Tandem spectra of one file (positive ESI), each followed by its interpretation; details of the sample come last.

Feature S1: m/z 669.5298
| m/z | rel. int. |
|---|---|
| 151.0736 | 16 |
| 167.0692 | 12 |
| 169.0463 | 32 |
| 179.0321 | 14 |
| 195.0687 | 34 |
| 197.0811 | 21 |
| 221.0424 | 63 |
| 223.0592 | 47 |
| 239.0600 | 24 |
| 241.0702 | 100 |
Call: Tentative composition C39H73O8+. This scan alone may not settle the call. Observed at 10.0 min.
Peaks:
241.0702 = C11H13O6+
223.0592 = C11H11O5+
221.0424 = C11H9O5+
197.0811 = C10H13O4+
167.0692 = C9H11O3+

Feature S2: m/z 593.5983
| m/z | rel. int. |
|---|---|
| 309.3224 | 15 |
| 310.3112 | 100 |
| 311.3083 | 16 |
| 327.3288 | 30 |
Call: C38H77N2O2+; most likely C38H76N2O2 as [M+H]+. No structure assigned. This scan alone may not settle the call. Observed at 9.6 min.
Chance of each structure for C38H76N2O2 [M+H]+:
CCCCCCCCCCCCCCCCCC(=O)NCCNC(=O)CCCCCCCCCCCCCCCCC, p=28%
CC(C)CCCCCCCCCCCCCCC(=O)NCCNC(=O)CCCCCCCCCCCCCCC(C)C, p=3%
something else, p=69%
Peaks:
310.3112 = C20H40NO+

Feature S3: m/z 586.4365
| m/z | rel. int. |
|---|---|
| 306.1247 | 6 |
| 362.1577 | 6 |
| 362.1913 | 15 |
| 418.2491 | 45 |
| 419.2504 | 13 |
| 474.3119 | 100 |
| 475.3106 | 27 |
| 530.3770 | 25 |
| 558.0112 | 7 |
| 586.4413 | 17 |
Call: C36H61NO3P+; most likely C36H60NO3P as [M+H]+. No structure assigned. Class: Benzene and substituted derivatives. Observed at 9.8 min.
Chance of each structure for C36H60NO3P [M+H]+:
CCCCN(CCCC)P(=O)(Oc1ccc(C(C)(C)C)cc1C(C)(C)C)Oc1ccc(C(C)(C)C)cc1C(C)(C)C (in silico), p=11%
CC(C)(C)c1cc(C(C)(C)C)c(OP(N)(=O)Oc2c(C(C)(C)C)cc(C(C)(C)C)cc2C(C)(C)C)c(C(C)(C)C)c1 (in silico), p=3%
something else, p=86%
Peaks:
586.4413 = precursor
530.3770 = C32H53NO3P+ (loss of C4H8)
474.3119 = C28H45NO3P+
418.2491 = C24H37NO3P+
306.1247 = C16H21NO3P+

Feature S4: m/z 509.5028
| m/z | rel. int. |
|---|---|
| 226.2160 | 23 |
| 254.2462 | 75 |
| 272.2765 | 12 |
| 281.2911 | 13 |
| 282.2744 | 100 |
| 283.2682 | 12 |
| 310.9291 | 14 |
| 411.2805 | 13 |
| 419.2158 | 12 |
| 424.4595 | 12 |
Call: Composition C32H65N2O2+; not identified further. This scan alone may not settle the call. Much of the strong signal is not assigned to this ion. Observed at 9.7 min.

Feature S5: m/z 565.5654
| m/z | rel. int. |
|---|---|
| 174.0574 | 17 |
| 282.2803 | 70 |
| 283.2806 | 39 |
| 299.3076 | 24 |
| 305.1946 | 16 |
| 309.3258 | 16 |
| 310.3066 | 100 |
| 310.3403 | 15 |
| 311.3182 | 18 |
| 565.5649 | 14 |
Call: Tentative composition C36H73N2O2+. Much of the strong signal is not assigned to this ion. Observed at 11.5 min.

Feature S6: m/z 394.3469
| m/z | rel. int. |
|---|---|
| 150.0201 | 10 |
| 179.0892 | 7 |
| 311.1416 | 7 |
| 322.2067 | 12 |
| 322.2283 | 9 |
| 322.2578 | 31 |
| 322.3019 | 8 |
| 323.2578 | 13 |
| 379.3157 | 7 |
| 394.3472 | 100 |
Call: Tentative composition C28H44N+. Observed at 9.1 min.

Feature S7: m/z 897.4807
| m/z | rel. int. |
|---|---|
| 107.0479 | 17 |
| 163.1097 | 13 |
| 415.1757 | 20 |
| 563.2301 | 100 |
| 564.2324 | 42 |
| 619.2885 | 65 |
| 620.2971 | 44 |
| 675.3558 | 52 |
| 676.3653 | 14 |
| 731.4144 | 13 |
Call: Tentative composition C53H69O12+. Observed at 9.2 min.
Chance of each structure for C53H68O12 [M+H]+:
CC(C)(C)c1cc(CCC(=O)OCC(COC(=O)CCc2ccc(O)cc2)(COC(=O)CCc2ccc(O)cc2)COC(=O)CCc2cc(C(C)(C)C)c(O)c(C(C)(C)C)c2)ccc1O (in silico), p=14%
something else, p=86%
Peaks:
675.3558 = C40H51O9+
619.2885 = C36H43O9+
563.2301 = C32H35O9+
415.1757 = C23H27O7+
107.0479 = C7H7O+

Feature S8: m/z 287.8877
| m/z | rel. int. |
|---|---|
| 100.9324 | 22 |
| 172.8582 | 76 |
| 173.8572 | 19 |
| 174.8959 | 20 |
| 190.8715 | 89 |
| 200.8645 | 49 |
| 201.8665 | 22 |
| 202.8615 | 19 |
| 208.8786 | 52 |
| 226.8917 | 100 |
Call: Tentative composition C4H5Cl2KNO5S+. This scan alone may not settle the call. Observed at 12.5 min.

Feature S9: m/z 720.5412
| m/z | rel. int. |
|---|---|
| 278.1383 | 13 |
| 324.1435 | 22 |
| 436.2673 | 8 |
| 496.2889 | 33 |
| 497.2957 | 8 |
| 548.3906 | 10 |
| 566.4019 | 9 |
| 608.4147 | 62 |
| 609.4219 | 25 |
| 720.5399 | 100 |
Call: Ranked ion formulas (unconfirmed): C42H74NO8+, score 0.62. The first would be C42H73NO8 as [M+H]+. Under C42H74NO8+: fragment formulas: 608.4147 C34H58NO8+, 566.4019 C32H56NO7+, 548.3906 C32H54NO6+, 496.2889 C26H42NO8+, 436.2673 C24H38NO6+, 324.1435 C16H22NO6+, 278.1383 C15H20NO4+. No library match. Observed at 9.9 min.

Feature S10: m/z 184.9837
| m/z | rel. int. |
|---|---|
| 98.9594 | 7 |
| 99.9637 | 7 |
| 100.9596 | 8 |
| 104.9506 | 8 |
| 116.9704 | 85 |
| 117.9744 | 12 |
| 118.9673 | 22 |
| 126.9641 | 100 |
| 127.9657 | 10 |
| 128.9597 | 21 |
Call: Likely inorganic or metal-containing ion. Observed at 10.3 min.

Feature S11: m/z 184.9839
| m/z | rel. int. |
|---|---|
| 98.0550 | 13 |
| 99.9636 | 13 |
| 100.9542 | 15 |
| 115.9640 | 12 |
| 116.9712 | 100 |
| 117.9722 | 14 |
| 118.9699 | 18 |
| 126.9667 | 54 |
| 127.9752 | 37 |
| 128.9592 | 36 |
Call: Likely inorganic or metal-containing ion. Observed at 10.8 min.

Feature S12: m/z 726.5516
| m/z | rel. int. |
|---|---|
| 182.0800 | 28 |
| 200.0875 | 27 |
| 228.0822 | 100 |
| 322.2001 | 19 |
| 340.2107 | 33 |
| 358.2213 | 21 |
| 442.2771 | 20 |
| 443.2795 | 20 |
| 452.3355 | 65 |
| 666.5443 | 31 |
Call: Tentative composition C41H76NO9+. This scan alone may not settle the call. Observed at 9.3 min.
Peaks:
452.3355 = C26H46NO5+
442.2771 = C23H40NO7+
358.2213 = C18H32NO6+
340.2107 = C18H30NO5+
322.2001 = C18H28NO4+
228.0822 = C17H10N+
182.0800 = C9H12NO3+

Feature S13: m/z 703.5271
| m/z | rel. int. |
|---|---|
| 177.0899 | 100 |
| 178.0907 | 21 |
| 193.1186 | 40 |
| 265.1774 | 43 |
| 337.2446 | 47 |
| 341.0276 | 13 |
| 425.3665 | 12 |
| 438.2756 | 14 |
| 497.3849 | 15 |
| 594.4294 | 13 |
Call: Tentatively 1-palmitoyl-2-oleoyl-glycero-3-phosphoethanol, CCCCCCCCC=CCCCCCCCC(=O)OC(COC(=O)CCCCCCCCCCCCCCC)COP(=O)(O)OCC or a related isomer (C39H75O8P, [M+H]+). Observed at 9.7 min.
Peaks:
265.1774 = C16H25O3+
177.0899 = C11H13O2+

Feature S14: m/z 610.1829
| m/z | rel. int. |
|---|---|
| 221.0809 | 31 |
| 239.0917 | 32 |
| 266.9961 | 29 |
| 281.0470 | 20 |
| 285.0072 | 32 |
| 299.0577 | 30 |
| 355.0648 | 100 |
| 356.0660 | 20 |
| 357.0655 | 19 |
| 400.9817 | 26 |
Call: Likely siloxane background ion. Observed at 10.2 min.

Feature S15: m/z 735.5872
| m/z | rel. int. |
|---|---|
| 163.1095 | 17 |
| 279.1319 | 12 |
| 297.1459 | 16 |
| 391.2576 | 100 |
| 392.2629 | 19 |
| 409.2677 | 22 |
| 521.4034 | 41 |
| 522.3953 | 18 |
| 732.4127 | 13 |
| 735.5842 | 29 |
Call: Tentative composition C43H79N2O7+. Observed at 9.8 min.
Chance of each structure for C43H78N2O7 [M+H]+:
CCCCC=CCC=CC(CCCCCCC(=O)NCC(=O)NC(CO)C(=O)O)OC(=O)CCCCCCCCCCCCCCCCCCCC, p=10%
something else, p=90%
Peaks:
735.5842 = precursor
409.2677 = C22H37N2O5+
391.2576 = C22H35N2O4+
279.1319 = C14H19N2O4+

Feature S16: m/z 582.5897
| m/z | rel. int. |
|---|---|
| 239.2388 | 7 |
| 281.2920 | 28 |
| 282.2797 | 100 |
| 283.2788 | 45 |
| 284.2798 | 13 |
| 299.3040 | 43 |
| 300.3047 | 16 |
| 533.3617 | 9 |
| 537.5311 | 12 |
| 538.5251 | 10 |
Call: C36H76N3O2+; most likely C36H72N2O2 as [M+NH4]+. No structure assigned. This scan alone may not settle the call. Observed at 10.4 min.
Chance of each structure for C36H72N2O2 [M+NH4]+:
N-[2-(hexadecanoylamino)ethyl]octadecanamide, CCCCCCCCCCCCCCCCCC(=O)NCCNC(=O)CCCCCCCCCCCCCCC, p=25%
something else, p=75%
Peaks:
537.5311 = C34H69N2O2+ (loss of C2H7N)
299.3040 = C18H39N2O+
282.2797 = C18H36NO+
239.2388 = C16H31O+

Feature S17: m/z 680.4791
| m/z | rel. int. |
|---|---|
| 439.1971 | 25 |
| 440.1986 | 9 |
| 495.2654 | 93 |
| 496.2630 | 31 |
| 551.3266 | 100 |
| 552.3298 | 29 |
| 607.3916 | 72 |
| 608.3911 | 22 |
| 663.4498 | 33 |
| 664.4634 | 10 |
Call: Tentative composition C42H67NO4P+. Class: Organic phosphoric acids and derivatives. Observed at 10.3 min.
Peaks:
663.4498 = C42H64O4P+ (loss of NH3)
608.3911 = C37H55NO4P+ (loss of C5H12)
607.3916 = C38H56O4P+ (loss of C4H11N)
551.3266 = C34H48O4P+
496.2630 = C29H39NO4P+
495.2654 = C30H40O4P+

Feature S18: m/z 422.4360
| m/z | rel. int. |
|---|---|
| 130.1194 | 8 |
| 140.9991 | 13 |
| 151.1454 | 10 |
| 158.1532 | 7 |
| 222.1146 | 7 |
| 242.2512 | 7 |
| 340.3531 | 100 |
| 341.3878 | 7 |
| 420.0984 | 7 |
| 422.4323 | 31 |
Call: Composition C28H56NO+; not identified further. This scan alone may not settle the call. Much of the strong signal is not assigned to this ion. Observed at 9.9 min.

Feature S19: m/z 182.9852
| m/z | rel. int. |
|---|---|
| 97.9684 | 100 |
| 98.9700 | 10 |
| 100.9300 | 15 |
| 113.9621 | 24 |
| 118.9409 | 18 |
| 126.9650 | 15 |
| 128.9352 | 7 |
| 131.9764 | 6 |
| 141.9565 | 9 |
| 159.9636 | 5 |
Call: Likely inorganic or metal-containing ion. Observed at 12.6 min.

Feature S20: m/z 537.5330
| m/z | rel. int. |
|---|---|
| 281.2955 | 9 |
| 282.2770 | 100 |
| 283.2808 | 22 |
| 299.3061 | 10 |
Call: Tentatively N-[2-(hexadecanoylamino)ethyl]hexadecanamide, CCCCCCCCCCCCCCCC(=O)NCCNC(=O)CCCCCCCCCCCCCCC or a related isomer (C34H68N2O2, [M+H]+). Class: Fatty Acyls. Observed at 10.5 min.
Chance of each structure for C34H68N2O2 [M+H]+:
N-[2-(hexadecanoylamino)ethyl]hexadecanamide, CCCCCCCCCCCCCCCC(=O)NCCNC(=O)CCCCCCCCCCCCCCC, p=67%
something else, p=33%
Peaks:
299.3061 = C18H39N2O+
282.2770 = C18H36NO+
281.2955 = C18H37N2+

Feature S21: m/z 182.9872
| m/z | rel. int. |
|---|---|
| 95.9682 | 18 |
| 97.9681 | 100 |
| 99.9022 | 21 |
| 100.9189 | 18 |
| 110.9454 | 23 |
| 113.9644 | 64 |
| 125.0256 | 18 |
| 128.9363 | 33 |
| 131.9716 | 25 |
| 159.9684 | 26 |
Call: Likely inorganic or metal-containing ion. This scan alone may not settle the call. Observed at 13.1 min.

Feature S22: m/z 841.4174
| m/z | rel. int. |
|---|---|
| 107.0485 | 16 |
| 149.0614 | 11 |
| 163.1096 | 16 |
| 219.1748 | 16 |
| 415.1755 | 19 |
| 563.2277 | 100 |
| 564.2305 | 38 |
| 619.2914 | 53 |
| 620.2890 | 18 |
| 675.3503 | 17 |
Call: [M+H]+ of C49H60O12; best candidate, uncertain: CC(C)(C)c1cc(CCC(=O)OCC(COC(=O)CCc2ccc(O)cc2)(COC(=O)CCc2ccc(O)cc2)COC(=O)CCc2ccc(O)cc2)cc(C(C)(C)C)c1O. Class: Carboxylic acids and derivatives. Observed at 9.8 min.
Chance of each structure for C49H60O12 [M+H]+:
CC(C)(C)c1cc(CCC(=O)OCC(COC(=O)CCc2ccc(O)cc2)(COC(=O)CCc2ccc(O)cc2)COC(=O)CCc2ccc(O)cc2)cc(C(C)(C)C)c1O, p=63%
something else, p=37%
Peaks:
619.2914 = C36H43O9+
563.2277 = C32H35O9+
415.1755 = C23H27O7+
219.1748 = C15H23O+
107.0485 = C7H7O+

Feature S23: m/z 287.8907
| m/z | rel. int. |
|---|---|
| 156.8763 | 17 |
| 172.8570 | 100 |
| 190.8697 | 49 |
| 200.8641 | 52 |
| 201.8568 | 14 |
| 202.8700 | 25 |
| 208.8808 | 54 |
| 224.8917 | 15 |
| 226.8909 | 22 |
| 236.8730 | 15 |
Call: Tentative composition C4H5Cl2KNO5S+. This scan alone may not settle the call. Much of the strong signal is not assigned to this ion. Observed at 12.5 min.

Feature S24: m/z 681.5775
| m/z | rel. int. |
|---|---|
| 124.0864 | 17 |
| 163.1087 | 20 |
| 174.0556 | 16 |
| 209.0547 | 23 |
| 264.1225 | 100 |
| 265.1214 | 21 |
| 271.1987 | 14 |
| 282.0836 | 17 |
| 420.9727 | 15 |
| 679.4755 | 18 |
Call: Tentative composition C40H77N2O6+. This scan alone may not settle the call. Observed at 9.6 min.
Peaks:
265.1214 = C18H17O2+
264.1225 = C14H18NO4+
209.0547 = C9H9N2O4+
174.0556 = C10H8NO2+
163.1087 = C6H15N2O3+

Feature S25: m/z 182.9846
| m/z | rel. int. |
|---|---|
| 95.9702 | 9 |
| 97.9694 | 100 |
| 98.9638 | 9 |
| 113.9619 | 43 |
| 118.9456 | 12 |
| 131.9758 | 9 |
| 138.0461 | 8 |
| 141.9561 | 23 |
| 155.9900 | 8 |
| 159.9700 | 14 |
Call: Likely inorganic or metal-containing ion. Observed at 13.1 min.

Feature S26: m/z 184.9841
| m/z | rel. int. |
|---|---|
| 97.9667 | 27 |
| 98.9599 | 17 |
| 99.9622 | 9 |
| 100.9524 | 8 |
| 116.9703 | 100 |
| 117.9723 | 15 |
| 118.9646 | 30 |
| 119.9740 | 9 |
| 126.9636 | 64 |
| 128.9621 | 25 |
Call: Likely inorganic or metal-containing ion. This scan alone may not settle the call. Observed at 12.4 min.

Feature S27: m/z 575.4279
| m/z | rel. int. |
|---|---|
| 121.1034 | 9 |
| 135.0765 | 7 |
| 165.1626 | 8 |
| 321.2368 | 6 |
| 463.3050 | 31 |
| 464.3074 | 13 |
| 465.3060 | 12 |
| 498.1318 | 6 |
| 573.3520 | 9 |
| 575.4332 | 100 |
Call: Tentative composition C33H60NaO6+. Observed at 9.7 min.

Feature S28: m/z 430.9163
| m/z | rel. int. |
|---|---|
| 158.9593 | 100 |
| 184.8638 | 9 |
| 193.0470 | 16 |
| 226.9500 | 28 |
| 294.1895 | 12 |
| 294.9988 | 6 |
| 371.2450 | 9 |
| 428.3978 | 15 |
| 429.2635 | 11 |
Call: Likely inorganic or metal-containing ion. This scan alone may not settle the call. Observed at 12.2 min.

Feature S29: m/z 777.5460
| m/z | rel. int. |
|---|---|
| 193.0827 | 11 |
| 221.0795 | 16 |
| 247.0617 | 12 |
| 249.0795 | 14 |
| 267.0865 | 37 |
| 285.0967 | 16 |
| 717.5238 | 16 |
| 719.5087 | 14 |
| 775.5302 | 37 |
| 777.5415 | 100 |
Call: Mass differences fit C2H4O2 to 717.5238. No confident formula. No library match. Observed at 9.9 min.

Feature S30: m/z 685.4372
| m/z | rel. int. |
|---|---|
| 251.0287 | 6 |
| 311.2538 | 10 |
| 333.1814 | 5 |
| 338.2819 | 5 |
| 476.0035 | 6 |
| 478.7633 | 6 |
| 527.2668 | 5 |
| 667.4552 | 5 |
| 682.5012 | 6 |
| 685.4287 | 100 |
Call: Composition C42H63NaO4P+; not identified further. Another ion of the same compound would help confirm this. Observed at 10.3 min.

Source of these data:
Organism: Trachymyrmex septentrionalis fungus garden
Instrument: maXis
This injection: latitude and longitude as deposited: 34.92 N, 79.35 W; material: fungus garden; extract: dichloromethane-methanol 2:1; method: reverse phase C18, ESI positive, maXis Q-TOF
Title: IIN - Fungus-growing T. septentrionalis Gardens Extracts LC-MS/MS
